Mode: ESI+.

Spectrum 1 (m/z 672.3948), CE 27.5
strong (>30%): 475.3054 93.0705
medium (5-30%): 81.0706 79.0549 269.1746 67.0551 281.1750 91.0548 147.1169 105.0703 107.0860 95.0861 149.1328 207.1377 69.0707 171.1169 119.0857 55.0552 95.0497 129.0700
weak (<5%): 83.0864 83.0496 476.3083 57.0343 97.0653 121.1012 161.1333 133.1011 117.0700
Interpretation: Likely formula C34H54O12 ([M+NH4]+, ion C34H58NO12+). Estimated probability 0.87.

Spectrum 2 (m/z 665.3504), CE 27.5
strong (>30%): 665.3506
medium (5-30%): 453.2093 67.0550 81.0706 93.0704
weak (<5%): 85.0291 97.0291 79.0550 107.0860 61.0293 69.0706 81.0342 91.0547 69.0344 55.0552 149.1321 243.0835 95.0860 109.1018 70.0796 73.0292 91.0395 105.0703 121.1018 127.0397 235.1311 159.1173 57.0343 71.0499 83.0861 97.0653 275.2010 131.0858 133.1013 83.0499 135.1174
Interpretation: Assigned ions: 453.2093 C21H34NaO9+, 97.0291 C5H5O2+, 93.0704 C7H9+, 85.0291 C4H5O2+, 81.0706 C6H9+, 67.0550 C5H7+. Likely formula C33H54O12 ([M+Na]+, ion C33H54NaO12+). Estimated probability 0.78.

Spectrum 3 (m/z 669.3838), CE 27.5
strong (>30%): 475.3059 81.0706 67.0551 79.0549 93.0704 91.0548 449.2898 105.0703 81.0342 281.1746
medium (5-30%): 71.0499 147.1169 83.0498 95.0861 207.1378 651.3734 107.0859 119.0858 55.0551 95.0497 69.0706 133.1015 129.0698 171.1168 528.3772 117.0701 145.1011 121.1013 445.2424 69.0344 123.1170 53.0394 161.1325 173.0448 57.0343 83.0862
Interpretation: Ion formula probably C35H57O12+. Estimated probability 0.84.

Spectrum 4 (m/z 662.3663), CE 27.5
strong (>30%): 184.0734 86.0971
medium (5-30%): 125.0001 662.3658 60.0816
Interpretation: Candidate ion formulas, none certain: C32H57NO11P+, score 0.44; C37H53NNaO8+, score 0.28. By mass alone: 86.0971 C5H12N+.

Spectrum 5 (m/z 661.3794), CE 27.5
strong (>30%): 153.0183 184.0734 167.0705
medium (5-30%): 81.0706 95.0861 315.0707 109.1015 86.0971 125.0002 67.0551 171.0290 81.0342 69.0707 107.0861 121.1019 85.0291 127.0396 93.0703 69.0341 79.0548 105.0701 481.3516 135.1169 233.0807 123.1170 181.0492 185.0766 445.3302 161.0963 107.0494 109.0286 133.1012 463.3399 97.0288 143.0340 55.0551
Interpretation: By mass alone: 167.0705 C9H11O3+, 109.1015 C8H13+, 95.0861 C7H11+.

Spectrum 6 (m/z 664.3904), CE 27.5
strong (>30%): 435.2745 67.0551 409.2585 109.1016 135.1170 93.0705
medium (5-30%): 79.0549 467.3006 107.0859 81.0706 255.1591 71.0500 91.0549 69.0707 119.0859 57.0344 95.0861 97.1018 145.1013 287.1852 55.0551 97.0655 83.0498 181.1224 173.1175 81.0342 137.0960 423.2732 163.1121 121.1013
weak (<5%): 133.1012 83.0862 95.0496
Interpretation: Ion formula C32H58NO13+; adduct and structure open. Estimated probability 0.97.

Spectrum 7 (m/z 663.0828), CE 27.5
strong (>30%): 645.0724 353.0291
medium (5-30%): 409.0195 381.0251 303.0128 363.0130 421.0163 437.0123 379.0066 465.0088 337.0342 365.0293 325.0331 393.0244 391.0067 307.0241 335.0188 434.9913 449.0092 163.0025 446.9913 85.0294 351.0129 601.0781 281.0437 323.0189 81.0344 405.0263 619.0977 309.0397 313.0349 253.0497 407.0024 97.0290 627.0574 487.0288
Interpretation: Likely formula C28H22O19 ([M+H]+, ion C28H23O19+). Estimated probability 0.78.

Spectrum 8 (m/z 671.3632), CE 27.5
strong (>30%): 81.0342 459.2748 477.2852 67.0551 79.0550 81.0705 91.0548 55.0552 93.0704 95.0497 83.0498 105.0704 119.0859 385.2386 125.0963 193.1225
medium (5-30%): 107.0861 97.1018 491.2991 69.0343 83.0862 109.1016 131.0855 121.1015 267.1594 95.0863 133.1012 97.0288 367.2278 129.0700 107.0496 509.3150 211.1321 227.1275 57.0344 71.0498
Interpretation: Peaks explained: 477.2852 C27H41O7+, 459.2748 C27H39O6+, 81.0705 C6H9+, 81.0342 C5H5O+, 79.0550 C6H7+, 67.0551 C5H7+. Likely formula C34H54O13 ([M+H]+, ion C34H55O13+). Estimated probability 0.76.

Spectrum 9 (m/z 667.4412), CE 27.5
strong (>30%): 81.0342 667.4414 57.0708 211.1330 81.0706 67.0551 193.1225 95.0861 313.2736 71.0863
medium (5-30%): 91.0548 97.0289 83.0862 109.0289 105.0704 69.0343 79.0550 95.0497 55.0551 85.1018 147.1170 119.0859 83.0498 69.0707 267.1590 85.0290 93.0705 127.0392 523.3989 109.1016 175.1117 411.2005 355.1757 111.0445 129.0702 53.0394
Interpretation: By mass alone: 97.0289 C5H5O2+, 95.0861 C7H11+, 91.0548 C7H7+. Possible markers: 91.0548 (benzyl or tropylium).

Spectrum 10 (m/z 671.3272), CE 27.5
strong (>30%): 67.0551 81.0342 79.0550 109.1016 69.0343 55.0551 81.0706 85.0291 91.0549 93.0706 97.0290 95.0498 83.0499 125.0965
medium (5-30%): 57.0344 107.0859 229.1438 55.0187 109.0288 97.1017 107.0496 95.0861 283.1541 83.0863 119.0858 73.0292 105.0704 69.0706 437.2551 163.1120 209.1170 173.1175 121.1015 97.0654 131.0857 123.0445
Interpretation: Ion formula probably C33H51O14+. Estimated probability 0.63.

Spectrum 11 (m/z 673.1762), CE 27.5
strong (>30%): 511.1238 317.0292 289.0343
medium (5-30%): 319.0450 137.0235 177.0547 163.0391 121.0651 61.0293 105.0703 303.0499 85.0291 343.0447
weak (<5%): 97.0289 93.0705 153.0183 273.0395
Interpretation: Likely formula C32H32O16 ([M+H]+, ion C32H33O16+). Estimated probability 0.77.

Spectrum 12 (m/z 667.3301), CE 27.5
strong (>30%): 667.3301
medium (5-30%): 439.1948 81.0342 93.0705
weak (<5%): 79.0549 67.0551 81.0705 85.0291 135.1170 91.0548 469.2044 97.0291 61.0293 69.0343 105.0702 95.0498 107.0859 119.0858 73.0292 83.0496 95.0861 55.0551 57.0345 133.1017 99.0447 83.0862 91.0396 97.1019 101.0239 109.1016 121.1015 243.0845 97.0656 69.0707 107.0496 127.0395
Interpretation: Fragment formulas: 439.1948 C20H32NaO9+, 81.0342 C5H5O+. Ion formula probably C32H52NaO13+. Estimated probability 0.59.

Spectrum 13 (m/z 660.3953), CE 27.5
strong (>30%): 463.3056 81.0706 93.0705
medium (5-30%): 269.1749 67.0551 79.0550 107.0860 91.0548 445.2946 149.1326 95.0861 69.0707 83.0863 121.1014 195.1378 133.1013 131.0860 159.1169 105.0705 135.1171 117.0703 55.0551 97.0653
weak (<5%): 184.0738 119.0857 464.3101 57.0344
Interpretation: Peaks explained: 463.3056 C27H43O6+, 269.1749 C15H25O4+, 93.0705 C7H9+, 81.0706 C6H9+, 79.0550 C6H7+, 67.0551 C5H7+. Likely formula C33H54O12 ([M+NH4]+, ion C33H58NO12+). Estimated probability 0.81.

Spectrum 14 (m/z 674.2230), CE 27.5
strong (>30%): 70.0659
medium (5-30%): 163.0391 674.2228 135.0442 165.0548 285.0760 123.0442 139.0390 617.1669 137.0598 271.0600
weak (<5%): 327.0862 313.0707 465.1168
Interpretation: By mass alone: 139.0390 C7H7O3+, 123.0442 C7H7O2+.

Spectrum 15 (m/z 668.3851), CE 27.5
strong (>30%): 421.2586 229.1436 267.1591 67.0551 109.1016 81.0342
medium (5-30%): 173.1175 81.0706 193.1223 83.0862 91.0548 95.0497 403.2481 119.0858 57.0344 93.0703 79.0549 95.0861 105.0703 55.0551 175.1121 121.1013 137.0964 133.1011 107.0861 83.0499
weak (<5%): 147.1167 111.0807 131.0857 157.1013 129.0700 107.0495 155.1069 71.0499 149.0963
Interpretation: Likely formula C31H54O14 ([M+NH4]+, ion C31H58NO14+). Estimated probability 0.76.

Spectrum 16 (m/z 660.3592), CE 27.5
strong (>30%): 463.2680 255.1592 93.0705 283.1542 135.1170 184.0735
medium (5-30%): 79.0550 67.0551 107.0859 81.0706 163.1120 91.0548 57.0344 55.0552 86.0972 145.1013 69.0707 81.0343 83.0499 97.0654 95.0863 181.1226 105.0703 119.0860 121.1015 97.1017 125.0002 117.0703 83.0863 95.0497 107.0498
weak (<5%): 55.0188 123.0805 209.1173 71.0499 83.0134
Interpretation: By mass alone: 135.1170 C10H15+, 107.0859 C8H11+, 93.0705 C7H9+.

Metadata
Source given for the study: Syzygium hancei
MS platform: Q Exactive
Data set: Reference metabolome of Syzygium hancei, several tissues, redundant spectra removed
